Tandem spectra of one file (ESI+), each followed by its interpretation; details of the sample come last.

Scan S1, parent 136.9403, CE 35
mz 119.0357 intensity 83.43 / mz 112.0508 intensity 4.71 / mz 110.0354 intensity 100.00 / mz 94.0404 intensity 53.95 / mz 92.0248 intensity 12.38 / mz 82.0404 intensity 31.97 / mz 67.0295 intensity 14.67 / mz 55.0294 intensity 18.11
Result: No confident match or formula. The spectrum may be mixed. Observed at 2.8 min.

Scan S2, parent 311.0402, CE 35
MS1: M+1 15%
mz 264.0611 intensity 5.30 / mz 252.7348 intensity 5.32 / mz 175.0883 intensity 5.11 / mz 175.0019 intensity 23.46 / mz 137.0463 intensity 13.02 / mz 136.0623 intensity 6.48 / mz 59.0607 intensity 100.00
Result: The ion is C10H8KN8O2+. Another ion of the same compound would help confirm this. Observed at 2.8 min.

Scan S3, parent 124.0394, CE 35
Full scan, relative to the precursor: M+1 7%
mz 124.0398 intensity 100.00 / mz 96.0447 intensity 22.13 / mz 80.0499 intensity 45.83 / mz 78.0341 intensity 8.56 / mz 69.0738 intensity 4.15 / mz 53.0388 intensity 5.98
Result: [M+H]+ of C6H5NO2; best candidate, uncertain: nicotinic acid, O=C(O)c1cccnc1. Observed at 2.8 min.
Possible structures for C6H5NO2 [M+H]+ (probability): nicotinic acid, O=C(O)c1cccnc1 (0.61); Isonicotinic acid, O=C(O)c1ccncc1 (0.11); something else (0.28)
Peak formulas, by exact mass: 124.0398 = C6H6NO2+ precursor; 96.0447 = C5H6NO+ loss of CO; 80.0499 = C5H6N+ loss of CO2; 78.0341 = C5H4N+ loss of CH2O2; 53.0388 = C4H5+ loss of C2HNO2

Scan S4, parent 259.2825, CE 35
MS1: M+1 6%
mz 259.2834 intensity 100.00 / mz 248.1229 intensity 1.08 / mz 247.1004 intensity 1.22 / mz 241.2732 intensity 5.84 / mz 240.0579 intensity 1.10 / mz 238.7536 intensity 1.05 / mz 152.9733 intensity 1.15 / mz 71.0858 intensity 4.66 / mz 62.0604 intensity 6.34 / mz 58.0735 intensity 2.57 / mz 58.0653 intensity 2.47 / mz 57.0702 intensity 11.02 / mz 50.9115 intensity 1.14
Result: Ion formula probably C16H36NO+. What was isolated is the M+1 isotope of that ion. Observed at 2.8 min.

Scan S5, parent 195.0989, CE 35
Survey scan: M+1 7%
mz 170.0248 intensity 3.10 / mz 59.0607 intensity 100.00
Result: Unassigned. Observed at 2.8 min.

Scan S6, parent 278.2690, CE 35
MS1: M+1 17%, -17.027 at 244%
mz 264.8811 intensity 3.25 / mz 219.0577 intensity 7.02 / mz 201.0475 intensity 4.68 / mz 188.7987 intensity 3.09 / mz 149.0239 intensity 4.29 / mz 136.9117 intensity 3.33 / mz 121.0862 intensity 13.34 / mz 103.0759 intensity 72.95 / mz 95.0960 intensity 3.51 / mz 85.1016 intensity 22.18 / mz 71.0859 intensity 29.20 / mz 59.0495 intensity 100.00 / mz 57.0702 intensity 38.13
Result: Tentatively 1-[2-(2-methoxyethoxy)ethoxy]decane, CCCCCCCCCCOCCOCCOC or a related isomer (C15H32O3, [M+NH4]+). Class: Organooxygen compounds. Observed at 2.8 min.
Possible structures for C15H32O3 [M+NH4]+ (probability): 1-[2-(2-methoxyethoxy)ethoxy]decane, CCCCCCCCCCOCCOCCOC (0.52); 2-(1-decoxypropan-2-yloxy)ethanol, CCCCCCCCCCOCC(C)OCCO (0.04); something else (0.44)
Peak formulas, by exact mass: 121.0862 = C5H13O3+ loss of C10H23N; 103.0759 = C5H11O2+ loss of C10H25NO; 85.1016 = C6H13+ loss of C9H23NO3; 71.0859 = C5H11+; 59.0495 = C3H7O+; 57.0702 = C4H9+

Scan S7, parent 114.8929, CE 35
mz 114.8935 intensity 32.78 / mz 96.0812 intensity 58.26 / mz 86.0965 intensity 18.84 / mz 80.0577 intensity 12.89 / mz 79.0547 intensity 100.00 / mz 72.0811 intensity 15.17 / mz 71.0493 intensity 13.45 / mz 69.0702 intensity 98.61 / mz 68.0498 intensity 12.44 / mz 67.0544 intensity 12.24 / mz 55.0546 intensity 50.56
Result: Unknown. Observed at 2.8 min.

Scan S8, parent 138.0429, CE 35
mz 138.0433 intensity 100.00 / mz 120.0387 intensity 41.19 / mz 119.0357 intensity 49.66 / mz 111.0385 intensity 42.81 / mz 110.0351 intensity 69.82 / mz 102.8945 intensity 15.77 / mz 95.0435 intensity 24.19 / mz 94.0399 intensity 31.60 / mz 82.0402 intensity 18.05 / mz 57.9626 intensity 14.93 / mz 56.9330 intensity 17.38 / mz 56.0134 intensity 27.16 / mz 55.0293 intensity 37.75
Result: Not annotated. The spectrum may be mixed. Observed at 2.8 min.

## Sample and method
Sample origin: Vibrio cholerae
Acquired on: Thermo Fusion Orbitrap
This injection: method: hilic pos; strain: N16961 background; material: bacterial cells
Dataset: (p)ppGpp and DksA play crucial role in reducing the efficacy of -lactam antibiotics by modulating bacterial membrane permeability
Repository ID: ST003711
